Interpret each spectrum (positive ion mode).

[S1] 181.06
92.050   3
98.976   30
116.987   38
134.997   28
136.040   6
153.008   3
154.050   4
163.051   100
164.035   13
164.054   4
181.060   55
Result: No annotation. RT 4.2 min.

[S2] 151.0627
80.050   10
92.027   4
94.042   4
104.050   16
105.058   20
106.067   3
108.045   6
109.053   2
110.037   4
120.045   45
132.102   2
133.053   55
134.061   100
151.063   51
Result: Small ions: 108.045 C6H6NO+, 104.050 C7H6N+, 80.050 C5H6N+. RT 4.2 min.

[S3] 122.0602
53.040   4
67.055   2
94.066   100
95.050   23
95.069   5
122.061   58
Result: Small ions: 95.050 C6H7O+, 94.066 C6H8N+. RT 4.2 min.

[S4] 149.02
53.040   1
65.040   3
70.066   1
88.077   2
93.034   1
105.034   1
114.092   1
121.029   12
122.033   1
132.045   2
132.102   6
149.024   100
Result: Small ions: 93.034 C6H5O+. RT 4.2 min.

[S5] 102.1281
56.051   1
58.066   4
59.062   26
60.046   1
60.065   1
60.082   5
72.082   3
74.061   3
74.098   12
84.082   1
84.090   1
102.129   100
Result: No annotation. RT 4.3 min.

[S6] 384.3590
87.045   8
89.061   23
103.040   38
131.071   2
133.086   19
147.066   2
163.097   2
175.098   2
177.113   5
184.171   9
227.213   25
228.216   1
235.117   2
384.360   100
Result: Small ions: 133.086 C6H13O3+, 131.071 C6H11O3+, 103.040 C4H7O3+, 89.061 C4H9O2+, 87.045 C4H7O2+. Often a marker: 133.086 (polyethylene glycol unit), 89.061 (polyethylene glycol unit); isomers are possible. RT 4.3 min.

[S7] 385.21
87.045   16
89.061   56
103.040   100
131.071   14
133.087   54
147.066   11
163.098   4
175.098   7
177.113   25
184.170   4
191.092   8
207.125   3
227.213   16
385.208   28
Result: Small ions: 133.087 C6H13O3+, 131.071 C6H11O3+, 103.040 C4H7O3+, 89.061 C4H9O2+. Often a marker: 133.087 (polyethylene glycol unit), 89.061 (polyethylene glycol unit); isomers are possible. RT 4.3 min.

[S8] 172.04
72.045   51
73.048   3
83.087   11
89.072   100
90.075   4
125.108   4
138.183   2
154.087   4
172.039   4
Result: Unassigned. RT 4.4 min.

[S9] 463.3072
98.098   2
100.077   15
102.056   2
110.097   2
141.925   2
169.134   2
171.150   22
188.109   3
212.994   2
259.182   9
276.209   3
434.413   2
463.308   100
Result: Small ions: 171.150 C9H19N2O+, 169.134 C9H17N2O+, 110.097 C7H12N+, 102.056 C4H8NO2+, 100.077 C5H10NO+. RT 4.9 min.

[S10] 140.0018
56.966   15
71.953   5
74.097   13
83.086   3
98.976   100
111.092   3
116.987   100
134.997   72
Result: Reads as inorganic or metal-containing ion. RT 4.9 min.

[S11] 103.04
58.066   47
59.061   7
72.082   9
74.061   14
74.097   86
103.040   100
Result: Unknown. RT 5.0 min.

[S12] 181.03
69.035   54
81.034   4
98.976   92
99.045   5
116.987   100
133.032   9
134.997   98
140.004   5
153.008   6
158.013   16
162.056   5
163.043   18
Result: Reads as calcium adduct ion (CaC9H10Na+). RT 5.0 min.

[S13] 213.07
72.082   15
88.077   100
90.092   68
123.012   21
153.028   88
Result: Small ions: 88.077 C4H10NO+, 72.082 C4H10N+. RT 5.0 min.

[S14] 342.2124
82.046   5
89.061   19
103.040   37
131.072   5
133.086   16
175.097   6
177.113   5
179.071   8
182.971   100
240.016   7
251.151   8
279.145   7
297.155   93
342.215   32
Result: Small ions: 131.072 C6H11O3+, 103.040 C4H7O3+, 89.061 C4H9O2+. Often a marker: 89.061 (polyethylene glycol unit); isomers are possible. RT 5.1 min.

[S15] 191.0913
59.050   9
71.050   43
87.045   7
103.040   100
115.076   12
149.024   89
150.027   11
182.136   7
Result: Small ions: 115.076 C6H11O2+, 103.040 C4H7O3+, 87.045 C4H7O2+, 71.050 C4H7O+. RT 5.1 min.

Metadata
Species: Sphingomonas_sp
Instrument: Q Exactive
Preparation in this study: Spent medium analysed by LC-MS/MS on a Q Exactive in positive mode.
Strain: URHD0057
Treatment: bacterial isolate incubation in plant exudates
Material: spent medium
Method: Q Exactive, positive mode, LC-MS/MS
Dataset: Avena isolates exudates uptake
Accession: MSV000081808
